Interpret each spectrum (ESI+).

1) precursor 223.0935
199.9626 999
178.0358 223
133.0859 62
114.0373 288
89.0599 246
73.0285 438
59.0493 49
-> Losses from the precursor: C2H7N to 178.0358. By mass alone: 133.0859 C6H13O3+, 89.0599 C4H9O2+, 73.0285 C3H5O2+. Formula: undetermined. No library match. Retention time: 1.1 min. Energy setting: 30.

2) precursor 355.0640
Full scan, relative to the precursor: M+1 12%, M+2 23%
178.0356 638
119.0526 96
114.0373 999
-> The ion at 178.0356 would be the monomer if this is a proton-bound dimer. Ranked ion formulas (unconfirmed): C11H19N2O7S2+, score 0.15. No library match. Retention time: 1.1 min. Energy setting: 30.

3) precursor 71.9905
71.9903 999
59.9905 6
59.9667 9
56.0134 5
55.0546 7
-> Ion formula C2H2NS+; adduct and structure open. May be an in-source fragment. Retention time: 1.1 min. Energy setting: 30.

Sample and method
Source: Arabidopsis thaliana
Mass spectrometer: Thermo Q Exactive HF hybrid Orbitrap
This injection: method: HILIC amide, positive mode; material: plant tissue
Data set: Arabidopsis Nit1 knockout metabolomics
Accession: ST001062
